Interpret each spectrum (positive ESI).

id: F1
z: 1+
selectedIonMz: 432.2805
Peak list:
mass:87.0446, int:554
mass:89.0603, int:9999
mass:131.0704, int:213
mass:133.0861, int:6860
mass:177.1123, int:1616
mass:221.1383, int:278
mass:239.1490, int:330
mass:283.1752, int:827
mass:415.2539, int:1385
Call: [M+NH4]+ of C18H38O10, probably Nonaethylene glycol, OCCOCCOCCOCCOCCOCCOCCOCCOCCO. Class: Organooxygen compounds. It comes off at 2.8 min.
Chance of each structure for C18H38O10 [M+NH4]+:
Nonaethylene glycol, OCCOCCOCCOCCOCCOCCOCCOCCOCCO: 0.88
not listed: 0.12

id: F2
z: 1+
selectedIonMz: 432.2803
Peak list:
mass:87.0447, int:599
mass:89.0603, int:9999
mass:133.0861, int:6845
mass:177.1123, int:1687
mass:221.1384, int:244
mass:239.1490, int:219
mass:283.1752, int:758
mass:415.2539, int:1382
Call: Assigned ions: 177.1123 C8H17O4+, 89.0603 C4H9O2+. [M+NH4]+ of C18H38O10, probably Nonaethylene glycol, OCCOCCOCCOCCOCCOCCOCCOCCOCCO. Class: Organooxygen compounds. It comes off at 3.0 min.
Chance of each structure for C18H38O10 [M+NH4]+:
Nonaethylene glycol, OCCOCCOCCOCCOCCOCCOCCOCCOCCO: 0.88
not listed: 0.12

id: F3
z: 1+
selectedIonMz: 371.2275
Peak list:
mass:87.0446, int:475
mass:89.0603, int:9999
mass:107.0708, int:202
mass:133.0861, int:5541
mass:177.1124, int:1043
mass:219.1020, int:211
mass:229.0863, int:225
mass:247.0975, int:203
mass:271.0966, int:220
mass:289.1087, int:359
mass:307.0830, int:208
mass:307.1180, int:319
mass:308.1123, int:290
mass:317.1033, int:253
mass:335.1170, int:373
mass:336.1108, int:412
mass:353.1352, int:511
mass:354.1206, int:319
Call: Main product ions: 177.1124 C8H17O4+, 89.0603 C4H9O2+, 87.0446 C4H7O2+. Tentatively Octaethylene glycol, OCCOCCOCCOCCOCCOCCOCCOCCO (C16H34O9, [M+H]+). It comes off at 2.6 min.
Chance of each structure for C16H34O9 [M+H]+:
Octaethylene glycol, OCCOCCOCCOCCOCCOCCOCCOCCO: 0.64
not listed: 0.36

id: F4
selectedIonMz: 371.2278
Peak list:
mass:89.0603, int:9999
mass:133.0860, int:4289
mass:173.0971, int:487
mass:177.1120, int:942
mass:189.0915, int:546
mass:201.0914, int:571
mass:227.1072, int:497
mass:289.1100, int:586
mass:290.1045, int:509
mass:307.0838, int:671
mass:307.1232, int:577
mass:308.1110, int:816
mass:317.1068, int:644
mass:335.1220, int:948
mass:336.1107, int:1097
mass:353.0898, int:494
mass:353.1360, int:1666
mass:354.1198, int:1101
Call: Main product ions: 201.0914 C13H13O2+, 189.0915 C12H13O2+, 177.1120 C8H17O4+, 89.0603 C4H9O2+. Tentative composition C16H35O9+. It comes off at 2.1 min.

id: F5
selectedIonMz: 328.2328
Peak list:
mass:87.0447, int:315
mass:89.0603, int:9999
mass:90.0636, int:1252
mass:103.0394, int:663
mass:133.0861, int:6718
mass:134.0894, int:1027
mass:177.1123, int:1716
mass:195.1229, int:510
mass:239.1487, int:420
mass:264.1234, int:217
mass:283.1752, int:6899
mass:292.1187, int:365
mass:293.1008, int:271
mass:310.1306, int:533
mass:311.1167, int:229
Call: Mass differences fit C2H7N to 283.1752. Main product ions: 283.1752 C12H27O7+, 177.1123 C8H17O4+, 103.0394 C4H7O3+, 89.0603 C4H9O2+. Tentatively CCOCCOCCOCCOCCOCCOCCO (C14H30O7, [M+NH4]+). It comes off at 2.8 min.
Chance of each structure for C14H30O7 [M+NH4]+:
CCOCCOCCOCCOCCOCCOCCO: 0.61
not listed: 0.39

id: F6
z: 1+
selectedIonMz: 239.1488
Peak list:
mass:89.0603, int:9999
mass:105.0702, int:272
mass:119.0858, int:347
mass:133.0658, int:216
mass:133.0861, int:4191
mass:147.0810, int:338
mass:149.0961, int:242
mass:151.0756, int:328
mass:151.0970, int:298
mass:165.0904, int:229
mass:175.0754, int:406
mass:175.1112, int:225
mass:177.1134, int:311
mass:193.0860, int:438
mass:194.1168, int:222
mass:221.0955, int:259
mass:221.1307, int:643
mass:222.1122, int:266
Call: Tentatively pentaethylene glycol, OCCOCCOCCOCCOCCO (C10H22O6, [M+H]+). It comes off at 2.8 min.
Chance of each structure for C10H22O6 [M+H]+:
pentaethylene glycol, OCCOCCOCCOCCOCCO: 0.52
not listed: 0.48

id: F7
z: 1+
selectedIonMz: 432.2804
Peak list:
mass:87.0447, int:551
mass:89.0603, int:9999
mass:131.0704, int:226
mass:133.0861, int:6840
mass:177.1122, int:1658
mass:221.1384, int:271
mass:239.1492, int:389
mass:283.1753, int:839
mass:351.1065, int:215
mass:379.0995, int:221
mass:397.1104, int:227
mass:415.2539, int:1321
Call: Fragments: 177.1122 C8H17O4+, 89.0603 C4H9O2+. [M+NH4]+ of C18H38O10, probably Nonaethylene glycol, OCCOCCOCCOCCOCCOCCOCCOCCOCCO. It comes off at 2.7 min.
Chance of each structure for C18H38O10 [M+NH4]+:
Nonaethylene glycol, OCCOCCOCCOCCOCCOCCOCCOCCOCCO: 0.88
not listed: 0.12

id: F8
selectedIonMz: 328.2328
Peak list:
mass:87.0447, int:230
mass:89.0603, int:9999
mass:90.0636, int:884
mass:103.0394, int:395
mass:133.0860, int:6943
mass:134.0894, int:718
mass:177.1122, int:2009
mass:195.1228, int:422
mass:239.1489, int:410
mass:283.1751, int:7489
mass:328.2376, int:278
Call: Mass differences fit C2H7N to 283.1751. Main product ions: 283.1751 C12H27O7+, 89.0603 C4H9O2+. Tentatively CCOCCOCCOCCOCCOCCOCCO (C14H30O7, [M+NH4]+). It comes off at 3.1 min.
Chance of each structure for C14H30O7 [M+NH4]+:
CCOCCOCCOCCOCCOCCOCCO: 0.63
not listed: 0.37

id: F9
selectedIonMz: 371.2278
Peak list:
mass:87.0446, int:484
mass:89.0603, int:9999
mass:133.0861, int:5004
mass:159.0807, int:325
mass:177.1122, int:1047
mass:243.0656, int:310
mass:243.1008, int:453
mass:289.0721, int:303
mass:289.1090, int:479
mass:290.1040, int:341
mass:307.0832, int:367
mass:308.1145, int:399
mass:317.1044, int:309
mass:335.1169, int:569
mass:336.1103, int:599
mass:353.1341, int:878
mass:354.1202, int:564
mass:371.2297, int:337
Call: Main product ions: 177.1122 C8H17O4+, 89.0603 C4H9O2+. Tentatively Octaethylene glycol, OCCOCCOCCOCCOCCOCCOCCOCCO (C16H34O9, [M+H]+). It comes off at 2.4 min.
Chance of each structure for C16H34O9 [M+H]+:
Octaethylene glycol, OCCOCCOCCOCCOCCOCCOCCOCCO: 0.64
not listed: 0.36

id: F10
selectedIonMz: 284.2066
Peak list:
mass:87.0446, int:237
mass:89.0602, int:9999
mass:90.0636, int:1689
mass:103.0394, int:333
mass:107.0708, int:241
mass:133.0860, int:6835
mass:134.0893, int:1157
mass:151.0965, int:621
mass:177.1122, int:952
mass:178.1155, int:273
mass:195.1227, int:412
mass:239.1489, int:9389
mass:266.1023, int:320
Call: Mass differences fit C2H7N to 239.1489. Main product ions: 239.1489 C10H23O6+, 89.0602 C4H9O2+. Tentatively 3,6,9,12,15-Pentaoxaheptadecan-1-ol, CCOCCOCCOCCOCCOCCO (C12H26O6, [M+NH4]+). It comes off at 2.5 min.
Chance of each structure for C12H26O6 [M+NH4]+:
3,6,9,12,15-Pentaoxaheptadecan-1-ol, CCOCCOCCOCCOCCOCCO: 0.55
not listed: 0.45

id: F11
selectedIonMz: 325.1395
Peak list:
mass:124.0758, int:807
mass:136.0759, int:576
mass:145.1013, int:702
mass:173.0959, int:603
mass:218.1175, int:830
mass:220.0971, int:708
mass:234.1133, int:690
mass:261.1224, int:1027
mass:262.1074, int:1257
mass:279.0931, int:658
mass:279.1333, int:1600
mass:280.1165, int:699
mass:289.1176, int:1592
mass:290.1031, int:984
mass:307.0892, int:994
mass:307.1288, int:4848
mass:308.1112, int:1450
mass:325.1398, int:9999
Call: Mass differences fit H2O + NH3 to 290.1031. Main product ions: 290.1031 C15H16NO5+, 262.1074 C14H16NO4+, 220.0971 C12H14NO3+, 218.1175 C13H16NO2+, 145.1013 C11H13+, 124.0758 C7H10NO+. Ion formula C15H21N2O6+; adduct and structure open. It comes off at 2.3 min.

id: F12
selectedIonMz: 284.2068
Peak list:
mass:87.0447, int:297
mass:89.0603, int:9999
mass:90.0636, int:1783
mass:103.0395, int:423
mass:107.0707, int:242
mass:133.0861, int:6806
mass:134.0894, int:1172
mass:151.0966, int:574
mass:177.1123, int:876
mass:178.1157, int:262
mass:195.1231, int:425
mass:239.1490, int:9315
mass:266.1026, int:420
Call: Mass differences fit C2H7N to 239.1490. Assigned ions: 239.1490 C10H23O6+, 151.0966 C6H15O4+, 89.0603 C4H9O2+. Tentatively 3,6,9,12,15-Pentaoxaheptadecan-1-ol, CCOCCOCCOCCOCCOCCO (C12H26O6, [M+NH4]+). It comes off at 2.4 min.
Chance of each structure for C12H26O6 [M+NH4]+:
3,6,9,12,15-Pentaoxaheptadecan-1-ol, CCOCCOCCOCCOCCOCCO: 0.55
not listed: 0.45

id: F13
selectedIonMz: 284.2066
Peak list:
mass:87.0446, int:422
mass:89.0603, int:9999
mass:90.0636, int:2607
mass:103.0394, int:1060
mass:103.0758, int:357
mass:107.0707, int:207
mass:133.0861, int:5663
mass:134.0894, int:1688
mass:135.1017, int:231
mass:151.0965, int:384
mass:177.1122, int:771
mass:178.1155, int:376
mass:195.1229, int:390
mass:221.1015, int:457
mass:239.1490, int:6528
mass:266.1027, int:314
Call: Mass differences fit C2H7N to 239.1490. Main product ions: 239.1490 C10H23O6+, 103.0394 C4H7O3+, 89.0603 C4H9O2+, 87.0446 C4H7O2+. Tentatively 3,6,9,12,15-Pentaoxaheptadecan-1-ol, CCOCCOCCOCCOCCOCCO (C12H26O6, [M+NH4]+). Class: Organooxygen compounds. It comes off at 2.7 min.
Chance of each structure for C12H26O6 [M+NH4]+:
3,6,9,12,15-Pentaoxaheptadecan-1-ol, CCOCCOCCOCCOCCOCCO: 0.54
not listed: 0.46

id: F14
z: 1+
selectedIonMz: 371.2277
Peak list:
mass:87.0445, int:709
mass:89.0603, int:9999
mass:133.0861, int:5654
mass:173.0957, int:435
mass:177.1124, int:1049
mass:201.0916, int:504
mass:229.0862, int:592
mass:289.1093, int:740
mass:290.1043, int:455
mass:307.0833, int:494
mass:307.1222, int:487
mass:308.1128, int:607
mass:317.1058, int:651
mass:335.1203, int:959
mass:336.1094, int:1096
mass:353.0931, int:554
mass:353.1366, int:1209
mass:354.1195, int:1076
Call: Fragment formulas: 201.0916 C13H13O2+, 177.1124 C8H17O4+, 89.0603 C4H9O2+, 87.0445 C4H7O2+. Tentatively Octaethylene glycol, OCCOCCOCCOCCOCCOCCOCCOCCO (C16H34O9, [M+H]+). It comes off at 2.3 min.
Chance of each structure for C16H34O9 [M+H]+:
Octaethylene glycol, OCCOCCOCCOCCOCCOCCOCCOCCO: 0.62
not listed: 0.38

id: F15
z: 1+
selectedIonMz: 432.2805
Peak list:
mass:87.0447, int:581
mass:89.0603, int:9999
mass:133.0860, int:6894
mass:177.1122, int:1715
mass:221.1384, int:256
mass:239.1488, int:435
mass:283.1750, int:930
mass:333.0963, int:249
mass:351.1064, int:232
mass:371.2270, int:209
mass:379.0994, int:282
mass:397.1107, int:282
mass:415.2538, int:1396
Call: Fragments: 415.2538 C18H39O10+, 177.1122 C8H17O4+, 89.0603 C4H9O2+, 87.0447 C4H7O2+. [M+NH4]+ of C18H38O10, probably Nonaethylene glycol, OCCOCCOCCOCCOCCOCCOCCOCCOCCO. It comes off at 2.6 min.
Chance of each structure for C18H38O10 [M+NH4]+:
Nonaethylene glycol, OCCOCCOCCOCCOCCOCCOCCOCCOCCO: 0.88
not listed: 0.12

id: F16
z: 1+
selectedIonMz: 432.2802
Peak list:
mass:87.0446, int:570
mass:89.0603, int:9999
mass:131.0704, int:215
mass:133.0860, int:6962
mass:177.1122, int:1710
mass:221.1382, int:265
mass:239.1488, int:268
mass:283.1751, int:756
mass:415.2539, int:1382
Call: Mass differences fit NH3 to 415.2539. Main product ions: 177.1122 C8H17O4+, 89.0603 C4H9O2+. [M+NH4]+ of C18H38O10, probably Nonaethylene glycol, OCCOCCOCCOCCOCCOCCOCCOCCOCCO. It comes off at 2.9 min.
Chance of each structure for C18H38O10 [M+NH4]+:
Nonaethylene glycol, OCCOCCOCCOCCOCCOCCOCCOCCOCCO: 0.88
not listed: 0.12

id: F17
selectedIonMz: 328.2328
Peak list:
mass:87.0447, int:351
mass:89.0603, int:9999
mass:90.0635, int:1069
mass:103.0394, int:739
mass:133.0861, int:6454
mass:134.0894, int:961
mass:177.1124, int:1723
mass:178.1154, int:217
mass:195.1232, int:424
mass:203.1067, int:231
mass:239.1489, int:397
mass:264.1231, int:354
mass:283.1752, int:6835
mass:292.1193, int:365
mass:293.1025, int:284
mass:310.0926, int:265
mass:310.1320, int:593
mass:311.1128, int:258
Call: Mass differences fit C2H7N to 283.1752. Fragments: 283.1752 C12H27O7+, 177.1124 C8H17O4+, 89.0603 C4H9O2+. Tentatively CCOCCOCCOCCOCCOCCOCCO (C14H30O7, [M+NH4]+). Class: Organooxygen compounds. It comes off at 2.7 min.
Chance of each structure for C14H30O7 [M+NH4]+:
CCOCCOCCOCCOCCOCCOCCO: 0.60
not listed: 0.40

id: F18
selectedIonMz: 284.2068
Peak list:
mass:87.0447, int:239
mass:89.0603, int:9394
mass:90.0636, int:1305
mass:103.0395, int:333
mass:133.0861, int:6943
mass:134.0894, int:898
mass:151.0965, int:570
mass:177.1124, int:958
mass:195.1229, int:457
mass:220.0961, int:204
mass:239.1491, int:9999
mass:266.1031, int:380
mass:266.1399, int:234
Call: Mass differences fit C2H7N to 239.1491. Assigned ions: 239.1491 C10H23O6+, 195.1229 C8H19O5+, 151.0965 C6H15O4+, 89.0603 C4H9O2+. Tentatively 3,6,9,12,15-Pentaoxaheptadecan-1-ol, CCOCCOCCOCCOCCOCCO (C12H26O6, [M+NH4]+). It comes off at 2.2 min.
Chance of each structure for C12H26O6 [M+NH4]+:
3,6,9,12,15-Pentaoxaheptadecan-1-ol, CCOCCOCCOCCOCCOCCO: 0.55
not listed: 0.45

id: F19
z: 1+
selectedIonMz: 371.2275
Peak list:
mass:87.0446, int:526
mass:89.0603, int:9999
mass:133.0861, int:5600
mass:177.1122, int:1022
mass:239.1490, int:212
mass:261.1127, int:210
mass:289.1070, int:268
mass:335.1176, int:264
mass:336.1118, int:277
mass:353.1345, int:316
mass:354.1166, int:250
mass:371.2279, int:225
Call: Assigned ions: 177.1122 C8H17O4+, 89.0603 C4H9O2+, 87.0446 C4H7O2+. Tentatively Octaethylene glycol, OCCOCCOCCOCCOCCOCCOCCOCCO (C16H34O9, [M+H]+). It comes off at 2.8 min.
Chance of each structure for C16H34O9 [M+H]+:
Octaethylene glycol, OCCOCCOCCOCCOCCOCCOCCOCCO: 0.65
not listed: 0.35

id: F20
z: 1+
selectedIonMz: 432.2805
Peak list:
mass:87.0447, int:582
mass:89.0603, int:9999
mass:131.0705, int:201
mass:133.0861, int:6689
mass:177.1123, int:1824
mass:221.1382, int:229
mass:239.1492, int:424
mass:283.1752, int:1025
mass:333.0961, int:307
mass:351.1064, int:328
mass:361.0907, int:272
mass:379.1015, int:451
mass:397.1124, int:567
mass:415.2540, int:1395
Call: Fragments: 415.2540 C18H39O10+, 283.1752 C12H27O7+, 177.1123 C8H17O4+, 89.0603 C4H9O2+. [M+NH4]+ of C18H38O10, probably Nonaethylene glycol, OCCOCCOCCOCCOCCOCCOCCOCCOCCO. It comes off at 2.4 min.
Chance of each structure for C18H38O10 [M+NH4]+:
Nonaethylene glycol, OCCOCCOCCOCCOCCOCCOCCOCCOCCO: 0.87
not listed: 0.13

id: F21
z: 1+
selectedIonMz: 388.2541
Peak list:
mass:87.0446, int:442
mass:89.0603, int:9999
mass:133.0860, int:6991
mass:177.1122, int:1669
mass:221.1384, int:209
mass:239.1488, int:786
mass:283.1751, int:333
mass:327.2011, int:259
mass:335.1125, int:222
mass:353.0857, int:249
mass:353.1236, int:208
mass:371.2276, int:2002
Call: Main product ions: 371.2276 C16H35O9+, 177.1122 C8H17O4+, 89.0603 C4H9O2+. [M+NH4]+ of C16H34O9, probably Octaethylene glycol, OCCOCCOCCOCCOCCOCCOCCOCCO. It comes off at 2.2 min.
Chance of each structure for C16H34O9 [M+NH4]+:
Octaethylene glycol, OCCOCCOCCOCCOCCOCCOCCOCCO: 0.90
not listed: 0.10

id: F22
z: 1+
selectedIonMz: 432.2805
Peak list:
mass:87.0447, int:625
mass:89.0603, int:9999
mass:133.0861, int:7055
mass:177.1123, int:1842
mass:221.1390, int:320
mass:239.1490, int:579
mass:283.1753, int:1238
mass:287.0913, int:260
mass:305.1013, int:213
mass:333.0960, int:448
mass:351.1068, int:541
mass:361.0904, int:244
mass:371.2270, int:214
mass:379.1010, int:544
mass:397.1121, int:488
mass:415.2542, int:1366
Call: Main product ions: 415.2542 C18H39O10+, 283.1753 C12H27O7+, 177.1123 C8H17O4+, 89.0603 C4H9O2+. [M+NH4]+ of C18H38O10, probably Nonaethylene glycol, OCCOCCOCCOCCOCCOCCOCCOCCOCCO. Class: Organooxygen compounds. It comes off at 2.3 min.
Chance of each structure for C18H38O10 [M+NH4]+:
Nonaethylene glycol, OCCOCCOCCOCCOCCOCCOCCOCCOCCO: 0.86
not listed: 0.14

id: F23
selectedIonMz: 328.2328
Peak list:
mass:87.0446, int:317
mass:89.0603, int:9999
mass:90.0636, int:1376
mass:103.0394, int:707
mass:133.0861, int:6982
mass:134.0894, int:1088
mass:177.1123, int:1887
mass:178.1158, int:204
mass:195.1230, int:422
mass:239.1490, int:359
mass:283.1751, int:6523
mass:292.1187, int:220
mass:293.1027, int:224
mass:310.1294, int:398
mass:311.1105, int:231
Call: Mass differences fit C2H7N to 283.1751. Peaks explained: 283.1751 C12H27O7+, 195.1230 C8H19O5+, 177.1123 C8H17O4+, 103.0394 C4H7O3+, 89.0603 C4H9O2+. Tentatively CCOCCOCCOCCOCCOCCOCCO (C14H30O7, [M+NH4]+). It comes off at 2.9 min.
Chance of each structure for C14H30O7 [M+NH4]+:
CCOCCOCCOCCOCCOCCOCCO: 0.61
not listed: 0.39

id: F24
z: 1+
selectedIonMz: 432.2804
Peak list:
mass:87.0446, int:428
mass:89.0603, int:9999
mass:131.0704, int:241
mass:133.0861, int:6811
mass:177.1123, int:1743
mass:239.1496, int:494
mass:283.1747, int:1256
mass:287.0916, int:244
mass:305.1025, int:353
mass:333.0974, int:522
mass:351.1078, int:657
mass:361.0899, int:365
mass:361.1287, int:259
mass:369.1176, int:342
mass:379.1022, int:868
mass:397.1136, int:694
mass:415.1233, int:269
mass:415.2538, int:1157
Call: Assigned ions: 415.2538 C18H39O10+, 239.1496 C10H23O6+, 177.1123 C8H17O4+, 89.0603 C4H9O2+. [M+NH4]+ of C18H38O10, probably Nonaethylene glycol, OCCOCCOCCOCCOCCOCCOCCOCCOCCO. It comes off at 2.2 min.
Chance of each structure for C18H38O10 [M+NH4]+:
Nonaethylene glycol, OCCOCCOCCOCCOCCOCCOCCOCCOCCO: 0.85
not listed: 0.15

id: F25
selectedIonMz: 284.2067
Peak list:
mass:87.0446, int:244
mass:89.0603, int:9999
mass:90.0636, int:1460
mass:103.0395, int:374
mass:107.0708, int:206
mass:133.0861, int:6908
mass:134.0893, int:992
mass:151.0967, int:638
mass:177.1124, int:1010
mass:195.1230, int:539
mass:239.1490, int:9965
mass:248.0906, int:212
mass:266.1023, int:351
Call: Mass differences fit C2H7N to 239.1490. Tentatively 3,6,9,12,15-Pentaoxaheptadecan-1-ol, CCOCCOCCOCCOCCOCCO (C12H26O6, [M+NH4]+). It comes off at 2.3 min.
Chance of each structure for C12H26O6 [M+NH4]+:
3,6,9,12,15-Pentaoxaheptadecan-1-ol, CCOCCOCCOCCOCCOCCO: 0.55
not listed: 0.45

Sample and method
Source given for the study: environmental samples
MS platform: Q Exactive
Study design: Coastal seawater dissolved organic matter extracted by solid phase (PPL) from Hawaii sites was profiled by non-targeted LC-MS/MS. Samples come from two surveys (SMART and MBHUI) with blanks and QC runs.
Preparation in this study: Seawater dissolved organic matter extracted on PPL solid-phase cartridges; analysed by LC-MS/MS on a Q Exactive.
Setting: coastal survey (MBHUI)
Extract: PPL solid phase extraction
Material: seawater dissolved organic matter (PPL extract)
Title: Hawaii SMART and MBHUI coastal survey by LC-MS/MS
